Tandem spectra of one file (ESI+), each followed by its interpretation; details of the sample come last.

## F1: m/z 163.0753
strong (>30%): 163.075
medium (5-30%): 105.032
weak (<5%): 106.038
Composition C10H11O2+; not identified further. Observed at 279 s.
Ranked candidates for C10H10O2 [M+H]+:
  Benzoylacetone, CC(=O)CC(=O)c1ccccc1, p=0.28
  Allyl benzoate, C=CCOC(=O)c1ccccc1, p=0.18
  not listed, p=0.54

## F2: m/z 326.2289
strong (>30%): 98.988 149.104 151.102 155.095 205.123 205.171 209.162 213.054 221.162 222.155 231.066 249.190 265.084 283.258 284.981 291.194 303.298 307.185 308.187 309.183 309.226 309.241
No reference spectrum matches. No confident formula. Precursor loses H2O + NH3 to 291.194. Observed at 279 s.

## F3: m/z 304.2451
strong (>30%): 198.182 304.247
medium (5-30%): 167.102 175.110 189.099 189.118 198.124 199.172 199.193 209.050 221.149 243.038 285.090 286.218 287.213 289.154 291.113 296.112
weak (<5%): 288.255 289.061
Ion formula probably C16H34NO4+. A better scan would help confirm this. Observed at 279 s.

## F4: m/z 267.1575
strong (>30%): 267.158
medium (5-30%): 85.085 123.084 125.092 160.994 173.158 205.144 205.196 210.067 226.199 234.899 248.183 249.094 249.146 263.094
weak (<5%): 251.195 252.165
Ion formula probably C15H23O4+. A better scan would help confirm this. Observed at 280 s.

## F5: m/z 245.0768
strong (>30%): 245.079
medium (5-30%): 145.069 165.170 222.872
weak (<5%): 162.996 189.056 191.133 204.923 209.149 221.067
Ion formula probably C12H14NaO4+. This ion alone may not settle the call. Observed at 281 s.

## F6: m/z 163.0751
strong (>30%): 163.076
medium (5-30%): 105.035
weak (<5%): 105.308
Composition C10H11O2+; not identified further. A better scan would help confirm this. Observed at 281 s.
Ranked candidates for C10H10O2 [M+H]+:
  Benzoylacetone, CC(=O)CC(=O)c1ccccc1, p=0.37
  Allyl benzoate, C=CCOC(=O)c1ccccc1, p=0.16
  not listed, p=0.47

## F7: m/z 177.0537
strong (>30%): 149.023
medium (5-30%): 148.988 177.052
Likely Monoethyl phthalate, CCOC(=O)c1ccccc1C(=O)O (C10H10O4, [M+H-H2O]+). A better scan would help confirm this. Observed at 281 s.
Ranked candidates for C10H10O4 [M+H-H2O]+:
  Monoethyl phthalate, CCOC(=O)c1ccccc1C(=O)O, p=0.87
  not listed, p=0.13

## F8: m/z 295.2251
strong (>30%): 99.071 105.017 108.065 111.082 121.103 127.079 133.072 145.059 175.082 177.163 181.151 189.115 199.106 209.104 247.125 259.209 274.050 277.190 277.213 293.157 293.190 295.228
Peaks explained: 177.163 C13H21+, 121.103 C9H13+, 111.082 C7H11O+. Ion formula probably C18H31O3+. May be an in-source fragment. Some main peaks are unassigned, so the spectrum may be mixed. Observed at 281 s.

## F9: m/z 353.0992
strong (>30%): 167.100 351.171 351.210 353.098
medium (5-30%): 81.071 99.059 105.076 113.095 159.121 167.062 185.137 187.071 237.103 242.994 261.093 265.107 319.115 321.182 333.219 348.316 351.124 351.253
Ion formula probably C18H18NaO6+. This ion alone may not settle the call. Some main peaks are unassigned, so the spectrum may be mixed. Observed at 284 s.

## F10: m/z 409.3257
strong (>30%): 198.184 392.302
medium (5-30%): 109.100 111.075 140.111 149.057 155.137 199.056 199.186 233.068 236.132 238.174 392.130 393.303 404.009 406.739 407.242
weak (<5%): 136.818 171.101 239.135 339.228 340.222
Ion formula probably C20H45N2O6+. This ion alone may not settle the call. Observed at 284 s.

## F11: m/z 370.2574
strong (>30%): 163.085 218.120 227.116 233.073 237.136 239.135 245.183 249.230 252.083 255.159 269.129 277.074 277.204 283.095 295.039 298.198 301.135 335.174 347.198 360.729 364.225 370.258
Composition C18H37NNaO5+; not identified further. This ion alone may not settle the call. Observed at 284 s.

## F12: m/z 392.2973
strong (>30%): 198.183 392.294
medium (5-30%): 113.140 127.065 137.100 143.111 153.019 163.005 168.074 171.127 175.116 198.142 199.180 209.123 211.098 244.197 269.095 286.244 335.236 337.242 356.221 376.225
C20H42NO6+; most likely C20H41NO6 as [M+H]+. No structure assigned. A better scan would help confirm this. Observed at 285 s.
Ranked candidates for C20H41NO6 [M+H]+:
  CCCCCCCCCC(=O)NCCOCCOCCOCCOCCO (in silico), p=0.16
  not listed, p=0.84

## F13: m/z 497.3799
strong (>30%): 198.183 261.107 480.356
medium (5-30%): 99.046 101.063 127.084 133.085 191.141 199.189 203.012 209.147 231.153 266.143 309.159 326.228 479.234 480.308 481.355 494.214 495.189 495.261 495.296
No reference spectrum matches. No confident formula. Precursor loses NH3 to 480.356. Low-mass fragments fit 99.046 C5H7O2+. Observed at 287 s.

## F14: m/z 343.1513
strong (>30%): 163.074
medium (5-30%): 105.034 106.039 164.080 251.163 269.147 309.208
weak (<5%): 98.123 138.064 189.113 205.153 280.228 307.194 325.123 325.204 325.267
Tentatively Di(propylene glycol) dibenzoate, CC(COCC(C)OC(=O)c1ccccc1)OC(=O)c1ccccc1 (C20H22O5, [M+H]+). A better scan would help confirm this. Observed at 289 s.
Ranked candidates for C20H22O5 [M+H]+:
  Di(propylene glycol) dibenzoate, CC(COCC(C)OC(=O)c1ccccc1)OC(=O)c1ccccc1, p=0.50
  2-(2-benzoyloxypropoxy)propyl benzoate, CC(COC(=O)c1ccccc1)OCC(C)OC(=O)c1ccccc1, p=0.07
  3-(3-benzoyloxypropoxy)propyl benzoate, O=C(OCCCOCCCOC(=O)c1ccccc1)c1ccccc1, p=0.05
  not listed, p=0.38

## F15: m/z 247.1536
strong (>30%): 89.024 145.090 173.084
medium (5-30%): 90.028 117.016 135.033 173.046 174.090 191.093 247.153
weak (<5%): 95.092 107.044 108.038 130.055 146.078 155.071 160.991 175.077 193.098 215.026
C12H23O5+; most likely C12H22O5 as [M+H]+. No structure assigned. A better scan would help confirm this. Observed at 291 s.
Ranked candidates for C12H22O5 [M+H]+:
  dibutyl (s)-malate, CCCCOC(=O)CC(O)C(=O)OCCCC, p=0.17
  butyl 2-(2-butoxy-2-oxoethoxy)acetate, CCCCOC(=O)COCC(=O)OCCCC, p=0.05
  not listed, p=0.78

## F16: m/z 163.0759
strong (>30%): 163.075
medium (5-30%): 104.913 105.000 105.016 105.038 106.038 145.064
Composition C10H11O2+; not identified further. A better scan would help confirm this. Observed at 291 s.

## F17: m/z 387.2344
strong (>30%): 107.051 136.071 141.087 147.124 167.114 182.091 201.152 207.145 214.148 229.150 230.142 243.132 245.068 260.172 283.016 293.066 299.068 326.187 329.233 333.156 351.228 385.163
Ion formula probably C18H36NaO7+. This ion alone may not settle the call. Some main peaks are unassigned, so the spectrum may be mixed. Observed at 295 s.

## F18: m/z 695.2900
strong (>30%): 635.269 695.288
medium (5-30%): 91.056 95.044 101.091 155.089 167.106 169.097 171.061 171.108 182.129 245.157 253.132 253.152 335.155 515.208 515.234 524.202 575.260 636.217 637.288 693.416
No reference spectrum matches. No confident formula. Precursor loses C3H9N to 636.217, C2H4O2 to 635.269. Observed at 295 s.

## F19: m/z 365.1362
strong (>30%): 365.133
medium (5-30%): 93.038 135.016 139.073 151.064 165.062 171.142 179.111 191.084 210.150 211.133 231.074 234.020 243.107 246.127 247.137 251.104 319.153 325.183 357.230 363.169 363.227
Composition C20H22NaO5+; not identified further. This ion alone may not settle the call. Observed at 296 s.

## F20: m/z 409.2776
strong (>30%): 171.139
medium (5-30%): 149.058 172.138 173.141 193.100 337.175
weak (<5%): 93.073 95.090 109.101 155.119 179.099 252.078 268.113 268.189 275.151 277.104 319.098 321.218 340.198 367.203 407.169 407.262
C20H41O8+; most likely C20H40O8 as [M+H]+. No structure assigned. A better scan would help confirm this. Observed at 296 s.
Ranked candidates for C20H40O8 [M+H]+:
  CCCCCCCC(=O)OCCOCCOCCOCCOCCOCCO, p=0.42
  not listed, p=0.58

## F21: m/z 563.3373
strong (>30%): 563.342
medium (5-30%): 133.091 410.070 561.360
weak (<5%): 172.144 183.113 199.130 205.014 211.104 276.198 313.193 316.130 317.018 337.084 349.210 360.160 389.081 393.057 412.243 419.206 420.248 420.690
Composition C26H52NaO11+; not identified further. This ion alone may not settle the call. Observed at 301 s.

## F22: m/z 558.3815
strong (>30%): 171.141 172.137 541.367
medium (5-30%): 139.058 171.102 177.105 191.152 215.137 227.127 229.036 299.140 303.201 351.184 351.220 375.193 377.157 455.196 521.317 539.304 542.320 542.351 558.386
Ion formula probably C26H56NO11+. This ion alone may not settle the call. Some main peaks are unassigned, so the spectrum may be mixed. Observed at 301 s.

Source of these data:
Source: Homo sapiens
Mass spectrometer: maXis
Extract: 80% methanol
Material: skin swab
Clinical group: deceased
Method: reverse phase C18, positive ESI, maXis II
Treatment: decomposition of donor body outdoors
Title: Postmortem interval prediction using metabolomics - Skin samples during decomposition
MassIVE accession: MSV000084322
